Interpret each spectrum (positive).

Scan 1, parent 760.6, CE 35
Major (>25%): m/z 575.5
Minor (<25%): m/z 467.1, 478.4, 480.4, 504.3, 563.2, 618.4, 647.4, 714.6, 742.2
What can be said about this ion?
Tentative composition C42H83NO8P+. RT 41.0 min.

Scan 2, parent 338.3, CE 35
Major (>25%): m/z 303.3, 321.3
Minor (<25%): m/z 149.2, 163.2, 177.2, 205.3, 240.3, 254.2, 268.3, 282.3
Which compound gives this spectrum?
Ion formula C22H44NO+; adduct and structure open. A better scan would help confirm this. RT 41.0 min.

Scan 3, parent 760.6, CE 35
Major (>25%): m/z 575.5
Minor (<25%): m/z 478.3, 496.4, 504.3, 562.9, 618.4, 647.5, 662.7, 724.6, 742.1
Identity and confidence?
Tentative composition C42H83NO8P+. A better scan would help confirm this. RT 41.1 min.

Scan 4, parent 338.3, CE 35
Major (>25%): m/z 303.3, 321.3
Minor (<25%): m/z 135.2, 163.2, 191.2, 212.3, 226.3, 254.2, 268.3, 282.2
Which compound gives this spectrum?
Tentative composition C22H44NO+. A better scan would help confirm this. RT 41.1 min.

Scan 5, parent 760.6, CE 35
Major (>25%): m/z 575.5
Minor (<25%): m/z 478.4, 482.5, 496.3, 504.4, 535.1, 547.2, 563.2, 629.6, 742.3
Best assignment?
Tentative composition C42H83NO8P+. A better scan would help confirm this. RT 41.1 min.

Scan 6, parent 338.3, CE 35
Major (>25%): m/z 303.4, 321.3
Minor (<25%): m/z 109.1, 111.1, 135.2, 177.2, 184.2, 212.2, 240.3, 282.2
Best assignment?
Tentative composition C22H44NO+. A better scan would help confirm this. RT 41.1 min.

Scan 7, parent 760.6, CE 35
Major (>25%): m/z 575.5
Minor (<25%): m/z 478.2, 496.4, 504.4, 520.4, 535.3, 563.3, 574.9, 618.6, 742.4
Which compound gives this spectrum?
Tentatively the lipid PE 37:1 (C42H82NO8P, [M+H]+). A better scan would help confirm this. RT 41.1 min.

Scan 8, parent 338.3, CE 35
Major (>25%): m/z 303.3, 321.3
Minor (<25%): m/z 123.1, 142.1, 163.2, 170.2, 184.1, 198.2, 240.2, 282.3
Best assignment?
Tentative composition C22H44NO+. A better scan would help confirm this. RT 41.1 min.

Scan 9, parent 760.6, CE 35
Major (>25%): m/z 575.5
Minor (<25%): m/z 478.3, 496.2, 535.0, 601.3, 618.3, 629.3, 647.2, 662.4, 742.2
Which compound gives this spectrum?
Tentative composition C42H83NO8P+. A better scan would help confirm this. RT 41.1 min.

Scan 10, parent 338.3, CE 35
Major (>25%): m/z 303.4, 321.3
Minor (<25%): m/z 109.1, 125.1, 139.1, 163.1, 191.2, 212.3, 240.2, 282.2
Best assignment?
Ion formula C22H44NO+; adduct and structure open. A better scan would help confirm this. RT 41.2 min.

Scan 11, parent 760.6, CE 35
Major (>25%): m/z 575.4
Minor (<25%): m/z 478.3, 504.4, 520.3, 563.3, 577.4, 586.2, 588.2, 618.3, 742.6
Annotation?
Tentative composition C42H83NO8P+. A better scan would help confirm this. RT 41.2 min.

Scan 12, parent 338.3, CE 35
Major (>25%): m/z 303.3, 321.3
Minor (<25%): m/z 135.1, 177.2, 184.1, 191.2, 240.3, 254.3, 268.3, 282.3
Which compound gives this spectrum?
Ion formula C22H44NO+; adduct and structure open. A better scan would help confirm this. RT 41.2 min.

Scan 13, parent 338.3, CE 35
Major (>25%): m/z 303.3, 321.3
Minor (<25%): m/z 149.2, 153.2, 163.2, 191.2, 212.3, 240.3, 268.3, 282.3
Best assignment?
Ion formula C22H44NO+; adduct and structure open. A better scan would help confirm this. RT 41.2 min.

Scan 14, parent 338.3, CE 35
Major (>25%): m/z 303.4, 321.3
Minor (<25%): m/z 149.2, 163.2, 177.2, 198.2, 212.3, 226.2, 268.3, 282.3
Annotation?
Ion formula C22H44NO+; adduct and structure open. A better scan would help confirm this. RT 41.2 min.

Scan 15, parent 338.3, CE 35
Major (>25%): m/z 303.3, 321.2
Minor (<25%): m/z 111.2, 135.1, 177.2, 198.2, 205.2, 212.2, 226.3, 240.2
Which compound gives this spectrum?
Ion formula C22H44NO+; adduct and structure open. A better scan would help confirm this. RT 41.3 min.

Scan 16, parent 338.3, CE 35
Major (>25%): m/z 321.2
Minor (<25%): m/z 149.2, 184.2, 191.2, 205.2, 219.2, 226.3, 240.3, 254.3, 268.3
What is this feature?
Ion formula C22H44NO+; adduct and structure open. A better scan would help confirm this. RT 41.3 min.

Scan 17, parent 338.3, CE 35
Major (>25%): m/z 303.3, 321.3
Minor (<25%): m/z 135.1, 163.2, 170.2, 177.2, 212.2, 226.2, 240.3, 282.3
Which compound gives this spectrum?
Ion formula C22H44NO+; adduct and structure open. A better scan would help confirm this. RT 41.4 min.

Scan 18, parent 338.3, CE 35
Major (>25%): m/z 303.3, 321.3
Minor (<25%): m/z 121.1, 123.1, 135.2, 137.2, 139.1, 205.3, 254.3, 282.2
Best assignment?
Ion formula C22H44NO+; adduct and structure open. A better scan would help confirm this. RT 41.5 min.

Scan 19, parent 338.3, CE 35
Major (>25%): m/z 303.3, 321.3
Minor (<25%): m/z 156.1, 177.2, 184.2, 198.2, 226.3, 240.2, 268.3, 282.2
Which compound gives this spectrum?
Ion formula C22H44NO+; adduct and structure open. A better scan would help confirm this. RT 41.5 min.

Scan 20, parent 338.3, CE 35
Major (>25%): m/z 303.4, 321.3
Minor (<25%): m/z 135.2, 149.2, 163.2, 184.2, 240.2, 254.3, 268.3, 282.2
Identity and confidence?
Ion formula C22H44NO+; adduct and structure open. A better scan would help confirm this. RT 41.6 min.

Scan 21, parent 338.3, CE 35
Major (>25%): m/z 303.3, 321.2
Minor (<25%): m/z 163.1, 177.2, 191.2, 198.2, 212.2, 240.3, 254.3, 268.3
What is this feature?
Ion formula C22H44NO+; adduct and structure open. A better scan would help confirm this. RT 41.6 min.

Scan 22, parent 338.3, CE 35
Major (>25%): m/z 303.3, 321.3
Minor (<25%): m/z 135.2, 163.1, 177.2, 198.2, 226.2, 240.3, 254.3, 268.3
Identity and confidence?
Ion formula C22H44NO+; adduct and structure open. A better scan would help confirm this. RT 41.6 min.

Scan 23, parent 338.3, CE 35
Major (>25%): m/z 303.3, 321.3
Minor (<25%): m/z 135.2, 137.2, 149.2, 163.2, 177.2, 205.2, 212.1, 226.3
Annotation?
Ion formula C22H44NO+; adduct and structure open. A better scan would help confirm this. RT 41.7 min.

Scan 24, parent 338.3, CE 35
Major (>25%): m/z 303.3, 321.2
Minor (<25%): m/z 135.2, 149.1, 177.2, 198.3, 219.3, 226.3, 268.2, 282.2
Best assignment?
Ion formula C22H44NO+; adduct and structure open. A better scan would help confirm this. RT 41.7 min.

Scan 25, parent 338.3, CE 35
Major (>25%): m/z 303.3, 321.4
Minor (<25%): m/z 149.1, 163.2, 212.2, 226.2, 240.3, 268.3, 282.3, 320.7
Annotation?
Ion formula C22H44NO+; adduct and structure open. A better scan would help confirm this. RT 41.7 min.

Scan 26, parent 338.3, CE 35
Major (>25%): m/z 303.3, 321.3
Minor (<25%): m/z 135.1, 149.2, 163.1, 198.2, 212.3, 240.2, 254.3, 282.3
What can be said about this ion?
Ion formula C22H44NO+; adduct and structure open. A better scan would help confirm this. RT 41.7 min.

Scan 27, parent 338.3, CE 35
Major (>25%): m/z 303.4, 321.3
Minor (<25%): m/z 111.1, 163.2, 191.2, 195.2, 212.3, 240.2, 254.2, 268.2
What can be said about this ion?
Ion formula C22H44NO+; adduct and structure open. A better scan would help confirm this. RT 41.8 min.

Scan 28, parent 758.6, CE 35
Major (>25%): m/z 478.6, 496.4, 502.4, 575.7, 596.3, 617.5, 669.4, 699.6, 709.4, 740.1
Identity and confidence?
Tentative composition C42H81NO8P+. RT 41.8 min.

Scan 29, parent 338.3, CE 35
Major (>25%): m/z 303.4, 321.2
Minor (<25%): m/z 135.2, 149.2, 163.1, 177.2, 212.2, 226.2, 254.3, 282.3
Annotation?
Ion formula C22H44NO+; adduct and structure open. A better scan would help confirm this. RT 41.9 min.

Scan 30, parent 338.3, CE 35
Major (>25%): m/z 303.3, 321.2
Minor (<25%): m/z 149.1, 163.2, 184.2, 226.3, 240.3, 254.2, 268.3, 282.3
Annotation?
Ion formula C22H44NO+; adduct and structure open. A better scan would help confirm this. RT 42.0 min.

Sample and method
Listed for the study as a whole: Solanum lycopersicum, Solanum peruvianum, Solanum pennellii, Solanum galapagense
Acquired on: LTQ-FT (Thermo Fisher Scientific)
This injection: cultivar: Micro-Tom; organism: Solanum lycopersicum; tissue: fruit
Title: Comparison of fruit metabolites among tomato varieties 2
